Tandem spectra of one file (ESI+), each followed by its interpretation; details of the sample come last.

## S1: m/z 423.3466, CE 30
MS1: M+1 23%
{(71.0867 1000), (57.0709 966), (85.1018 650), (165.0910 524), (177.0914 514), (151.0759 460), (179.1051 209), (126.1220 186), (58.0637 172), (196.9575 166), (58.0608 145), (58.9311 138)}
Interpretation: Formula: undetermined. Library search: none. tR 149 s.

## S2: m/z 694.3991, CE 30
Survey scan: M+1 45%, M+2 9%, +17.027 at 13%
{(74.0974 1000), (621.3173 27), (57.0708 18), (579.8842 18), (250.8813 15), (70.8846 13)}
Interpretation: Formula candidates: C33H60NO14+ (78% of fragment height). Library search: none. tR 145 s.

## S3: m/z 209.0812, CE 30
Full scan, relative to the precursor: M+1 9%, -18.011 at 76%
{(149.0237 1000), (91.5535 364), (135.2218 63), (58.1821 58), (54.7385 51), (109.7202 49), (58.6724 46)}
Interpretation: The ion is C11H13O4+. Another ion of the same compound would help confirm this. (p = 0.97). tR 132 s.
Peak formulas, by exact mass: 149.0237 C8H5O3+ loss of C3H8O

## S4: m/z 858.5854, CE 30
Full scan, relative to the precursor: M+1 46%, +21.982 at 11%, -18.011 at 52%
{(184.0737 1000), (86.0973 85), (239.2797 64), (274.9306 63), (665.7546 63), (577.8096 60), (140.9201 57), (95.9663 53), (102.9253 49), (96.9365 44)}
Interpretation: Tentatively CCCCCC=CCC(O)C(O)CCCCCCCC(=O)OCC(COP(=O)([O-])OCC[N+](C)(C)C)OC(=O)CCCCCCCCCCc1oc(CCC)c(C)c1C or a related isomer (C46H84NO11P, [M+H]+). (p = 0.51). tR 129 s.
Peak formulas, by exact mass: 184.0737 C5H15NO4P+; 86.0973 C5H12N+

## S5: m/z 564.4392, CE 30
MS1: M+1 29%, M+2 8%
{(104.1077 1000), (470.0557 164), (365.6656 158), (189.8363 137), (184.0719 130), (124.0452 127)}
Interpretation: Likely the lipid LPC O-22:1 (C30H62NO6P, [M+H]+). (p = 0.76). tR 131 s.
Peak formulas, by exact mass: 104.1077 C5H14NO+

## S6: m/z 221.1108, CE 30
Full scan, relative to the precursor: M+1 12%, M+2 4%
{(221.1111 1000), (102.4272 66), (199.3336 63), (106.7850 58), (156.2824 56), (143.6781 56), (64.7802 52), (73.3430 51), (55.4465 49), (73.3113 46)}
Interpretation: Best ion formula, uncertain: C12H17N2S+. This scan alone may not settle the call. tR 140 s.

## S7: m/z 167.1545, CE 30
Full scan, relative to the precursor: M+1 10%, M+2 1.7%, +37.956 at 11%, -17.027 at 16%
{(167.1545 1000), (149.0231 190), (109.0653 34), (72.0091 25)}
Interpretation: Best ion formula, uncertain: C10H19N2+. tR 133 s.

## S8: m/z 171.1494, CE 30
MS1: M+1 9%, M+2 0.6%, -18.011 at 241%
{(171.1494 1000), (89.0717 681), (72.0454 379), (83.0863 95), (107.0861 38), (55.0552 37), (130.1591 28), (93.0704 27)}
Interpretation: C9H19N2O+; most likely C9H18N2O as [M+H]+. No structure assigned. (p = 0.90). tR 130 s.
Chance of each structure for C9H18N2O [M+H]+: 3-Cyclohexyl-1,1-dimethylurea, CN(C)C(=O)NC1CCCCC1, p=28%; not listed, p=72%
Peak formulas, by exact mass: 171.1494 C9H19N2O+ precursor; 107.0861 C8H11+ loss of CH8N2O; 89.0717 C3H9N2O+ loss of C6H10; 83.0863 C6H11+ loss of C3H8N2O; 72.0454 C3H6NO+ loss of C6H13N; 55.0552 C4H7+

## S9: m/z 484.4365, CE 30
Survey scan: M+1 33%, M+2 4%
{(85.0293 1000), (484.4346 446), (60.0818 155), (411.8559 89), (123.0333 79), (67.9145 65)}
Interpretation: Best ion formula, uncertain: C29H58NO4+. Class: Fatty Acyls. (p = 0.88). tR 135 s.
Peak formulas, by exact mass: 484.4346 C29H58NO4+ precursor; 85.0293 C4H5O2+; 60.0818 C3H10N+

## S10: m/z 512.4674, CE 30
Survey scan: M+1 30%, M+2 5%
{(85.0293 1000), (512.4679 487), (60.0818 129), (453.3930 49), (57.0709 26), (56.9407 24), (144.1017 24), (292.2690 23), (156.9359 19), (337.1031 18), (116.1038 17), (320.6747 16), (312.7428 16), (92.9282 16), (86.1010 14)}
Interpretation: The ion is C31H62NO4+. Class: Fatty Acyls. This scan alone may not settle the call. (p = 0.97). tR 147 s.
Peak formulas, by exact mass: 512.4679 C31H62NO4+ precursor; 85.0293 C4H5O2+; 60.0818 C3H10N+

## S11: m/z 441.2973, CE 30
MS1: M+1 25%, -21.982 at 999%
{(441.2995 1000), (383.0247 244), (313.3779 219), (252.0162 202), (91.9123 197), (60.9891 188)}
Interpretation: The ion is C26H42NaO4+. Another ion of the same compound would help confirm this. Some main peaks are unassigned, so the spectrum may be mixed. tR 146 s.

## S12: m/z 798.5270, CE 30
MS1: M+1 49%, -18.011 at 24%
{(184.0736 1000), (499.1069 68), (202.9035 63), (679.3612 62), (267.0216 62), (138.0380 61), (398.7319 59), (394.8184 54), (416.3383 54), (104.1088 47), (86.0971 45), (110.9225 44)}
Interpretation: Best ion formula, uncertain: C43H77NO10P+. (p = 0.71). tR 132 s.
Peak formulas, by exact mass: 416.3383 C23H46NO5+; 267.0216 C15H8O3P+; 184.0736 C5H15NO4P+; 86.0971 C5H12N+

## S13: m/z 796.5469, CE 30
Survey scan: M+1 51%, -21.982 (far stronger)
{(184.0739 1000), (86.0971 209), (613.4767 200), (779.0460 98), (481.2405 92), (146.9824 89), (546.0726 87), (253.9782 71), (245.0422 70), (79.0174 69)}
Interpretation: C44H79NO9P+; most likely C44H78NO9P as [M+H]+. No structure assigned. (p = 0.83). tR 139 s.
Peak formulas, by exact mass: 613.4767 C39H66O3P+; 184.0739 C5H15NO4P+; 86.0971 C5H12N+; 79.0174 C5H3O+

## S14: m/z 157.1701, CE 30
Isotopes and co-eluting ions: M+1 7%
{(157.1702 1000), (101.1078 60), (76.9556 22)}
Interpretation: The ion is C9H21N2+. This scan alone may not settle the call. (p = 0.94). tR 141 s.
Peak formulas, by exact mass: 157.1702 C9H21N2+ precursor; 101.1078 C5H13N2+ loss of C4H8

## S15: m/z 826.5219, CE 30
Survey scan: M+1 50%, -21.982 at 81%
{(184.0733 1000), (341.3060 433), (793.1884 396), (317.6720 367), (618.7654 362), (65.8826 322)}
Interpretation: Best ion formula, uncertain: C44H77NO11P+. Some main peaks are unassigned, so the spectrum may be mixed. tR 136 s.

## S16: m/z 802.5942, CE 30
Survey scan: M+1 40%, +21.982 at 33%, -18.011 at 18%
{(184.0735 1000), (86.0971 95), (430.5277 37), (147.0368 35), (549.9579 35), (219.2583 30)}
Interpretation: Likely the lipid PC 36:2;O (C44H84NO9P, [M+H]+). (p = 0.80). tR 146 s.
Peak formulas, by exact mass: 184.0735 C5H15NO4P+; 86.0971 C5H12N+

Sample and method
Species: Homo sapiens
Mass spectrometer: Thermo Q Exactive Orbitrap
Study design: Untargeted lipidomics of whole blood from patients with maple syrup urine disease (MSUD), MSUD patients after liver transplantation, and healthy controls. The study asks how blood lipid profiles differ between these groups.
Extract: methanol
Clinical group: healthy control
Method: reversed-phase C18, positive mode
Material: whole blood
Run details: chromatography: Reversed phase; Phenomenex Kinetex C18 (30 x 2.1mm,1.7um)
Data set: Untargeted lipidomics characterization of blood samples from patients with maple syrup urine disease (MSUD) in comparison to healthy controls
